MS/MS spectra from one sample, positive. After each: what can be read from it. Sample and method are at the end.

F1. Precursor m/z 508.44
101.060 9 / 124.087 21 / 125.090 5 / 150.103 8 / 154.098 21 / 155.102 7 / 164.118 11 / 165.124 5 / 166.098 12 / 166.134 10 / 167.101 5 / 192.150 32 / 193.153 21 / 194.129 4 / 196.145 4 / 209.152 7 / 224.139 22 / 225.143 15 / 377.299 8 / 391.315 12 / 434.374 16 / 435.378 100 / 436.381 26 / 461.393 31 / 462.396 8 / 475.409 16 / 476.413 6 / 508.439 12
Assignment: Low-mass fragments fit 166.134 C9H16N3+, 166.098 C8H12N3O+, 164.118 C9H14N3+, 154.098 C7H12N3O+, 150.103 C8H12N3+, 124.087 C6H10N3+, 101.060 C5H9O2+. It comes off at 415 s.

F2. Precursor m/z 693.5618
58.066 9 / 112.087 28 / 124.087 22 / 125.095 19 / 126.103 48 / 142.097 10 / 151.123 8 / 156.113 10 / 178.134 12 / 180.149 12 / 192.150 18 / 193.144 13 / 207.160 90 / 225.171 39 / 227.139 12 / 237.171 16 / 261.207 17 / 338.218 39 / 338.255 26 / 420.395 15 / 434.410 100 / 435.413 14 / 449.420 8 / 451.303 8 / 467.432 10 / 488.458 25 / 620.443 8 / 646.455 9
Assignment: Low-mass fragments fit 156.113 C7H14N3O+, 151.123 C9H15N2+, 142.097 C6H12N3O+, 126.103 C6H12N3+, 124.087 C6H10N3+, 112.087 C5H10N3+, 58.066 C3H8N+. It comes off at 429 s.

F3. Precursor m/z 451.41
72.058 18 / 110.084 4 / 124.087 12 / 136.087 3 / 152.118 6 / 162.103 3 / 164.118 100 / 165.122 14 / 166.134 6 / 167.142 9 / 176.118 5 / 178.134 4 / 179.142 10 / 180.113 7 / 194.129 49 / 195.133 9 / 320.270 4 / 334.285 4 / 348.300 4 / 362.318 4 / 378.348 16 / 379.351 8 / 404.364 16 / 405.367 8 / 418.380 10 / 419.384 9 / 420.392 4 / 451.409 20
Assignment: Low-mass fragments fit 166.134 C9H16N3+, 164.118 C9H14N3+, 152.118 C8H14N3+, 124.087 C6H10N3+. It comes off at 418 s.

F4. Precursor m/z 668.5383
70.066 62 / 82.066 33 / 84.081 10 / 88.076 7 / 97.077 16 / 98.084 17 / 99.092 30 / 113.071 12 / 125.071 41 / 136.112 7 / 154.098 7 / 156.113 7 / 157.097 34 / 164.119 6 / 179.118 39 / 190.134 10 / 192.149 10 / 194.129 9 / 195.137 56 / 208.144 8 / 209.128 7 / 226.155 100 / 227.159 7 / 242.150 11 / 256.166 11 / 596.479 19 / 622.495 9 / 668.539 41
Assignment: Low-mass fragments fit 164.119 C9H14N3+, 157.097 C7H13N2O2+, 156.113 C7H14N3O+, 136.112 C9H14N+, 125.071 C6H9N2O+, 113.071 C5H9N2O+, 99.092 C5H11N2+, 97.077 C5H9N2+, 88.076 C4H10NO+, 84.081 C5H10N+, 82.066 C5H8N+, 70.066 C4H8N+. Commonly read as 70.066 (proline immonium), though other structures fit. It comes off at 428 s.

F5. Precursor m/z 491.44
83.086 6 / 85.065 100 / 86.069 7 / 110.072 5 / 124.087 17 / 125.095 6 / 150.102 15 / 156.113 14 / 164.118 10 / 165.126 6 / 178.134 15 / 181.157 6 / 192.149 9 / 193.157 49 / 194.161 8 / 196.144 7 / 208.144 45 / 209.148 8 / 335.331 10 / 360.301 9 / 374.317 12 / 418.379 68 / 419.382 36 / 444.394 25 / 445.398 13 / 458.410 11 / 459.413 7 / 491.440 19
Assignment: Low-mass fragments fit 164.118 C9H14N3+, 156.113 C7H14N3O+, 150.102 C8H12N3+, 124.087 C6H10N3+, 110.072 C5H8N3+, 85.065 C5H9O+, 83.086 C6H11+. It comes off at 429 s.

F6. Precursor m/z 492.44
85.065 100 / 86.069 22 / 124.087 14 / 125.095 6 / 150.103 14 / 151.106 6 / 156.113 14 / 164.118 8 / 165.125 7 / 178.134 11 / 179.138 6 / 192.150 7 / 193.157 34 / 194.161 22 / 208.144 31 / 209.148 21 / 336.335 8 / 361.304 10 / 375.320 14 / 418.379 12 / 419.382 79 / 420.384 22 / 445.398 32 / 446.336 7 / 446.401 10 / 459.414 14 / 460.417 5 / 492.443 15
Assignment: Low-mass fragments fit 164.118 C9H14N3+, 156.113 C7H14N3O+, 150.103 C8H12N3+, 124.087 C6H10N3+, 85.065 C5H9O+. It comes off at 425 s.

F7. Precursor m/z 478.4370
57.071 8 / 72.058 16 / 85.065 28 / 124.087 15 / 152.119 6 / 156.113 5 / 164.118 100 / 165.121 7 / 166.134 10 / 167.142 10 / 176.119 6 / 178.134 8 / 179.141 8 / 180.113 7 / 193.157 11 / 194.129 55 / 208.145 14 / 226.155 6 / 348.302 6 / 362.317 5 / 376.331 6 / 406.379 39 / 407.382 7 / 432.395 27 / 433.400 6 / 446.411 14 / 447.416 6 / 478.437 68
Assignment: Low-mass fragments fit 166.134 C9H16N3+, 164.118 C9H14N3+, 156.113 C7H14N3O+, 152.119 C8H14N3+, 124.087 C6H10N3+, 85.065 C5H9O+, 57.071 C4H9+. It comes off at 432 s.

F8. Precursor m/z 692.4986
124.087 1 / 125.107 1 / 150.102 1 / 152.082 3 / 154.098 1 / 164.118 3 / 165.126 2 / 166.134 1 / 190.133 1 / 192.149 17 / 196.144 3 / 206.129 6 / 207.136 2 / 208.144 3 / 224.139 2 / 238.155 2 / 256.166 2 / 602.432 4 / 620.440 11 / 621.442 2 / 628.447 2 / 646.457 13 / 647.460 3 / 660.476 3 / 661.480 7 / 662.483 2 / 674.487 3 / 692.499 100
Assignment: Low-mass fragments fit 152.082 C7H10N3O+, 150.102 C8H12N3+, 125.107 C7H13N2+, 124.087 C6H10N3+. It comes off at 424 s.

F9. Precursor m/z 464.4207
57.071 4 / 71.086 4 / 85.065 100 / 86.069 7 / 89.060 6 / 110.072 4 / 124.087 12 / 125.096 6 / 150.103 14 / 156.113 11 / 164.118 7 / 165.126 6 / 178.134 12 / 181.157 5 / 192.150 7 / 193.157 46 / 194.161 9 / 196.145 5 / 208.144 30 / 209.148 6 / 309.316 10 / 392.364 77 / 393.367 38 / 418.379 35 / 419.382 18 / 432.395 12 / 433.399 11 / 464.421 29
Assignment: Low-mass fragments fit 164.118 C9H14N3+, 156.113 C7H14N3O+, 150.103 C8H12N3+, 124.087 C6H10N3+, 89.060 C4H9O2+, 85.065 C5H9O+. It comes off at 425 s.

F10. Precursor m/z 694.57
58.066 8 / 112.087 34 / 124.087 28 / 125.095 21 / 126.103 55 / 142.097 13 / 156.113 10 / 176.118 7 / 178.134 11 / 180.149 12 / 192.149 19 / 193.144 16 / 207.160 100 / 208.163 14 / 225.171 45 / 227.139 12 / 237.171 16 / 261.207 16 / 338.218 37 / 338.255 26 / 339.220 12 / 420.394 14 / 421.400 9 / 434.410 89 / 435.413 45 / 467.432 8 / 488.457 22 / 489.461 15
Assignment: Low-mass fragments fit 156.113 C7H14N3O+, 142.097 C6H12N3O+, 126.103 C6H12N3+, 124.087 C6H10N3+, 112.087 C5H10N3+, 58.066 C3H8N+. It comes off at 429 s.

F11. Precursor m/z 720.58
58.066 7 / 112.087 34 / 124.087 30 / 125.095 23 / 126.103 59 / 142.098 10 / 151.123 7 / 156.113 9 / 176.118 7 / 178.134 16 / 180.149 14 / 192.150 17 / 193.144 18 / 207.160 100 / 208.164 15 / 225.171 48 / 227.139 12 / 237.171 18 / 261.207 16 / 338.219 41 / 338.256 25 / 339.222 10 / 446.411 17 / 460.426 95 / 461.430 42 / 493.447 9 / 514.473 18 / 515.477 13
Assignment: Low-mass fragments fit 156.113 C7H14N3O+, 151.123 C9H15N2+, 142.098 C6H12N3O+, 126.103 C6H12N3+, 124.087 C6H10N3+, 112.087 C5H10N3+, 58.066 C3H8N+. It comes off at 430 s.

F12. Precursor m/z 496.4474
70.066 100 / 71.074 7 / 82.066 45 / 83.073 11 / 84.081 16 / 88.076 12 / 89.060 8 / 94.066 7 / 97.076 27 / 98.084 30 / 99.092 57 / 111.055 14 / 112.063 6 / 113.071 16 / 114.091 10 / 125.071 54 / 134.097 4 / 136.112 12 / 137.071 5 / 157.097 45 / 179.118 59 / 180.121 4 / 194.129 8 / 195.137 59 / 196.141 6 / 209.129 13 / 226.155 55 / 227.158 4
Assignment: Low-mass fragments fit 136.112 C9H14N+, 125.071 C6H9N2O+, 114.091 C6H12NO+, 113.071 C5H9N2O+, 111.055 C5H7N2O+, 99.092 C5H11N2+, 97.076 C5H9N2+, 94.066 C6H8N+, 89.060 C4H9O2+, 88.076 C4H10NO+, 84.081 C5H10N+, 82.066 C5H8N+, 70.066 C4H8N+. Commonly read as 84.081 (lysine or pipecolate immonium), 70.066 (proline immonium), though other structures fit. It comes off at 424 s.

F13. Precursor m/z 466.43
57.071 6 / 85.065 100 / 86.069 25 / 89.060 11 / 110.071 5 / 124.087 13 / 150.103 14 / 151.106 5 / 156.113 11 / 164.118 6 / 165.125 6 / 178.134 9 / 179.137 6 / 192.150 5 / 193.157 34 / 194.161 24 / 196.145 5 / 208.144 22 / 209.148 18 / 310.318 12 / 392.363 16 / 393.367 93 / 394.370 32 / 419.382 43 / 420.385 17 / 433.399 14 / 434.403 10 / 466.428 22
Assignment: Low-mass fragments fit 164.118 C9H14N3+, 156.113 C7H14N3O+, 150.103 C8H12N3+, 124.087 C6H10N3+, 110.071 C5H8N3+, 89.060 C4H9O2+, 85.065 C5H9O+, 57.071 C4H9+. It comes off at 425 s.

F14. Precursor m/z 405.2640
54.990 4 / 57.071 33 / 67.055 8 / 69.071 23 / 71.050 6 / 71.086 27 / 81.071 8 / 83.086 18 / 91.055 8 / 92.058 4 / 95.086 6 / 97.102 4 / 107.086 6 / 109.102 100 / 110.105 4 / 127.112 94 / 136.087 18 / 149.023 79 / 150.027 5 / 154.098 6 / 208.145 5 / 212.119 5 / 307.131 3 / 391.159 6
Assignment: Low-mass fragments fit 154.098 C7H12N3O+, 136.087 C7H10N3+, 127.112 C8H15O+, 109.102 C8H13+, 107.086 C8H11+, 95.086 C7H11+, 91.055 C7H7+, 83.086 C6H11+, 81.071 C6H9+, 71.086 C5H11+, 71.050 C4H7O+, 69.071 C5H9+, 67.055 C5H7+, 57.071 C4H9+. It comes off at 423 s.

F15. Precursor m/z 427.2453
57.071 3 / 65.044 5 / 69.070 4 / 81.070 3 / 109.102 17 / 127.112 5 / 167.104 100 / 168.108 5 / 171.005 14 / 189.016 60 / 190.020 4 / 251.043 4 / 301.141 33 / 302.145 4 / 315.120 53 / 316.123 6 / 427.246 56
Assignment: Low-mass fragments fit 109.102 C8H13+. It comes off at 421 s.

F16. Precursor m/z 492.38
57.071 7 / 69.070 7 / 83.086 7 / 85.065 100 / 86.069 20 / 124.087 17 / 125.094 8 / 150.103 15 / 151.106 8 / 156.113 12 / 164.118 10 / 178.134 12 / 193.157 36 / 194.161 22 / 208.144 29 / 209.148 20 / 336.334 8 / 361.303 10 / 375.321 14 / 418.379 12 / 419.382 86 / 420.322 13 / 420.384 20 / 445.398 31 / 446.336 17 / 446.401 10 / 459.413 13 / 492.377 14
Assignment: Low-mass fragments fit 164.118 C9H14N3+, 156.113 C7H14N3O+, 150.103 C8H12N3+, 124.087 C6H10N3+, 85.065 C5H9O+, 83.086 C6H11+, 69.070 C5H9+, 57.071 C4H9+. It comes off at 426 s.

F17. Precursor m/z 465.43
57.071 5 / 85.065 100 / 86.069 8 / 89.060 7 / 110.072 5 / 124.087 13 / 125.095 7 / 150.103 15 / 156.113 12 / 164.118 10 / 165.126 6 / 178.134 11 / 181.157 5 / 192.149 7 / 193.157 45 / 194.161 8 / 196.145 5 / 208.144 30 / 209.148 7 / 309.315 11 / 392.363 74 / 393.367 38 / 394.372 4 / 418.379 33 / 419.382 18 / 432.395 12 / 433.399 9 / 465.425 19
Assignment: Low-mass fragments fit 164.118 C9H14N3+, 156.113 C7H14N3O+, 150.103 C8H12N3+, 124.087 C6H10N3+, 89.060 C4H9O2+, 85.065 C5H9O+, 57.071 C4H9+. It comes off at 428 s.

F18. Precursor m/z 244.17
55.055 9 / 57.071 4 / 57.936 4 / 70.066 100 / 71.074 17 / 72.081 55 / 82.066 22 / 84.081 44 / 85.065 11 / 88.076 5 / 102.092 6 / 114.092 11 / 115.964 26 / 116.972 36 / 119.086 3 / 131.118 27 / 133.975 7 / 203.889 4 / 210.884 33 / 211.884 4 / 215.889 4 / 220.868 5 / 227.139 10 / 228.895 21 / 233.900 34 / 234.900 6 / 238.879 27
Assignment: Low-mass fragments fit 114.092 C6H12NO+, 85.065 C5H9O+, 84.081 C5H10N+, 82.066 C5H8N+, 72.081 C4H10N+, 70.066 C4H8N+, 55.055 C4H7+. Commonly read as 84.081 (lysine or pipecolate immonium), 70.066 (proline immonium), though other structures fit. It comes off at 427 s.

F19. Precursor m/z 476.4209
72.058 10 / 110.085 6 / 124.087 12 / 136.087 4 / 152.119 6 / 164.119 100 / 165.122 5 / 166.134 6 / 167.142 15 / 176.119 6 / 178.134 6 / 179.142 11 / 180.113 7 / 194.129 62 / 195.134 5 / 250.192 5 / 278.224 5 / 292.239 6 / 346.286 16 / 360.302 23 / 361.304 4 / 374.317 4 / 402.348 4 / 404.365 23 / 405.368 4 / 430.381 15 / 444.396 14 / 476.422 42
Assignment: Low-mass fragments fit 166.134 C9H16N3+. It comes off at 422 s.

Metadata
Organism or sample type: Euphorbiaceae
Mass spectrometer: Q-Exactive Plus
Preparation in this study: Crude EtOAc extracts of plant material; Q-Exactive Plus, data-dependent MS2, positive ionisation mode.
Method: Q-Exactive Plus, ddMS2, positive mode
Setting: New Caledonia
Extract: ethyl acetate
Material: plant crude extract
Dataset: New Caledonian Euphorbiaceae part1
